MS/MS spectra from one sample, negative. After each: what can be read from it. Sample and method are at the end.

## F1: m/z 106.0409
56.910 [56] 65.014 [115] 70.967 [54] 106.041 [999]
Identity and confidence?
C5H4N3-; most likely C5H5N3 as [M-H]-. No structure assigned. A better scan would help confirm this. Confidence 0.92. tR 554 s. CE 40.
Assigned peaks: 106.041: C5H4N3- (precursor); 65.014: C3HN2-

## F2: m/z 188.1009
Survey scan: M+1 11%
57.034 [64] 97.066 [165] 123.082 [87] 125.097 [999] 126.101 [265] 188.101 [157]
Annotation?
[M-H]- of C9H16O4, probably Azelaic acid, O=C(O)CCCCCCCC(=O)O. Likely class: Fatty Acyls. What was isolated is the M+1 isotope of that ion. Confidence 0.85. tR 554 s. CE 40.

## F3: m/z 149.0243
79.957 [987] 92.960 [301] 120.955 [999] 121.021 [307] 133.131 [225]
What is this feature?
Ion formula C8H5O3-; adduct and structure open. Much of the strong signal is not assigned to this ion. The spectrum may be mixed. tR 557 s. CE 40.

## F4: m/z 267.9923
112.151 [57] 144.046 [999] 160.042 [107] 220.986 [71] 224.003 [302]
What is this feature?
C10H6NO6S-; most likely C10H7NO6S as [M-H]-. No structure assigned. Confidence 0.87. tR 558 s. CE 40.
Possible structures for C10H7NO6S [M-H]- (probability): 4-oxo-7-sulfo-1H-quinoline-3-carboxylic acid, O=C(O)c1c[nH]c2cc(S(=O)(=O)O)ccc2c1=O (0.37); 8-hydroxy-5-sulfoquinoline-7-carboxylic acid, O=C(O)c1cc(S(=O)(=O)O)c2cccnc2c1O (0.05); 2-oxo-6-sulfo-1H-quinoline-4-carboxylic acid, O=C(O)c1cc(=O)[nH]c2ccc(S(=O)(=O)O)cc12 (0.04); none of these (0.54)
Assigned peaks: 224.003: C9H6NO4S-; 144.046: C9H6NO-

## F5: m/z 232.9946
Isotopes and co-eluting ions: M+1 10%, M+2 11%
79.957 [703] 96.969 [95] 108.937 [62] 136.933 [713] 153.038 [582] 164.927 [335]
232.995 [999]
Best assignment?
C8H9O4S2-; most likely C8H10O4S2 as [M-H]-. No structure assigned. Likely class: Organic sulfuric acids and derivatives. Confidence 0.99. tR 559 s. CE 40.
Possible structures for C8H10O4S2 [M-H]- (probability): O=S(=O)(O)Oc1ccc(CCS)cc1 (in silico) (0.05); CSCc1ccc(OS(=O)(=O)O)cc1 (in silico) (0.03); CSCc1ccccc1OS(=O)(=O)O (in silico) (0.03); none of these (0.89)
Assigned peaks: 232.995: C8H9O4S2- (precursor); 153.038: C8H9OS-

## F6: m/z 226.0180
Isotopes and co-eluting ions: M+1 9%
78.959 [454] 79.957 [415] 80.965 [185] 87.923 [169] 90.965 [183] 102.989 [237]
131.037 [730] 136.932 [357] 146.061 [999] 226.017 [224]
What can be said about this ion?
Likely calcium adduct ion: CaC11H8NO2-. Confidence 0.77. tR 562 s. CE 40.

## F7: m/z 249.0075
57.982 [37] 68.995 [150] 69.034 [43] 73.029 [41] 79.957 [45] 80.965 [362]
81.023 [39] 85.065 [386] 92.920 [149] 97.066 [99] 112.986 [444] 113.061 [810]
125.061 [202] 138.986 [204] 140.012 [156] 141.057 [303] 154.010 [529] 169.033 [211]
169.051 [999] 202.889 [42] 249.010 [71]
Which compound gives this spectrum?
C8H9O7S-; most likely C8H10O7S as [M-H]-. No structure assigned. Confidence 0.86. The spectrum may be mixed. tR 563 s. CE 40.
Assigned peaks: 249.010: C8H9O7S- (precursor); 169.051: C8H9O4-; 154.010: C7H6O2S-•; 141.057: C7H9O3-; 140.012: C6H4O4-•; 125.061: C7H9O2-; 113.061: C6H9O2-; 97.066: C6H9O-; 85.065: C5H9O-; 80.965: HO3S-; 73.029: C3H5O2-; 69.034: C4H5O-

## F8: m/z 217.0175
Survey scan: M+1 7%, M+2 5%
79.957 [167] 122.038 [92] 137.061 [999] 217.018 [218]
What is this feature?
C8H9O5S-; most likely C8H10O5S as [M-H]-. No structure assigned. Likely class: Organic sulfuric acids and derivatives. Confidence 0.87. tR 564 s. CE 40.
Possible structures for C8H10O5S [M-H]- (probability): 2-methoxy-4-methylphenol sulfate, COc1cc(C)ccc1OS(=O)(=O)O (0.33); none of these (0.67)
Assigned peaks: 217.018: C8H9O5S- (precursor); 137.061: C8H9O2-

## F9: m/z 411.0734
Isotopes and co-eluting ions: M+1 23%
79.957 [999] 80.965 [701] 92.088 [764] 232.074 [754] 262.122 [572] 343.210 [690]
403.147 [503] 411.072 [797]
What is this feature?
Ion formula probably C16H20NaO9S-. Another ion of the same compound would help confirm this. Confidence 0.63. tR 565 s. CE 40.
Assigned peaks: 411.072: C16H20NaO9S- (precursor); 262.122: C15H18O4-•; 80.965: HO3S-

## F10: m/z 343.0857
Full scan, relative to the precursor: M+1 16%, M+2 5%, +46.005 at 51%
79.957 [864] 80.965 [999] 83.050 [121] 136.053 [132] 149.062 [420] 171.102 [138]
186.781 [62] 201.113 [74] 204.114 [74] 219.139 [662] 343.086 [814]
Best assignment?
C15H19O7S-; most likely C15H20O7S as [M-H]-. No structure assigned. Confidence 0.78. tR 567 s. CE 40.
Possible structures for C15H20O7S [M-H]- (probability): gamma-CEHC sulfate, Cc1c(OS(=O)(=O)O)cc2c(c1C)OC(C)(CCC(=O)O)CC2 (0.50); none of these (0.50)
Assigned peaks: 343.086: C15H19O7S- (precursor); 219.139: C14H19O2-; 171.102: C9H15O3-; 149.062: C9H9O2-; 136.053: C8H8O2-•; 83.050: C5H7O-; 80.965: HO3S-

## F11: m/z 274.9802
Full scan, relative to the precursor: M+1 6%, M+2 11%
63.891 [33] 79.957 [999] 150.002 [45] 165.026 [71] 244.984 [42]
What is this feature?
Reads as inorganic or metal-containing ion. Confidence 0.65. tR 568 s. CE 40.

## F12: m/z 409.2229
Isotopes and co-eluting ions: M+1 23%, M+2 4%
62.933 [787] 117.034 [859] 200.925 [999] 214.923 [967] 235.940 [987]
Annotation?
Ion formula probably C22H33O7-. Much of the strong signal is not assigned to this ion. tR 568 s. CE 40.

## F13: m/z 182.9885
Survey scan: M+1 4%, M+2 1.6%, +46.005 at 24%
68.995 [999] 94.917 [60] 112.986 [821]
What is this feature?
Ion formula C3HF6O2-; adduct and structure open. Confidence 0.99. tR 569 s. CE 40.
Assigned peaks: 112.986: C2F3O2-; 68.995: CF3-

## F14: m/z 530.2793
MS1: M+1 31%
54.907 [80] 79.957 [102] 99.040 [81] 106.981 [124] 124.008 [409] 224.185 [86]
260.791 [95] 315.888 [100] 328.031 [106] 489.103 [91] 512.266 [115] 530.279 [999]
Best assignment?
C26H44NO8S-; most likely C26H45NO8S as [M-H]-. No structure assigned. tR 570 s. CE 40.

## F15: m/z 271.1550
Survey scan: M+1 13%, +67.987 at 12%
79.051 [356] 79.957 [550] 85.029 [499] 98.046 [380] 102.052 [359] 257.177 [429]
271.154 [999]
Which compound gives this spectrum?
Ion formula probably C14H23O5-. tR 570 s. CE 40.

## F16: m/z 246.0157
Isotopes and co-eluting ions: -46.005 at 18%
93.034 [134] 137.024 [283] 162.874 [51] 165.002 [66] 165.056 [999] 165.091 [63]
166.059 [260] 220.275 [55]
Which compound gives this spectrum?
Ion formula C9H9O6S-; adduct and structure open. What was isolated is the M+1 isotope of that ion. Confidence 0.97. tR 574 s. CE 40.

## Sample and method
Organism or sample type: Canis lupus familiaris
Mass spectrometer: Thermo Q Exactive Orbitrap
Material: serum
Run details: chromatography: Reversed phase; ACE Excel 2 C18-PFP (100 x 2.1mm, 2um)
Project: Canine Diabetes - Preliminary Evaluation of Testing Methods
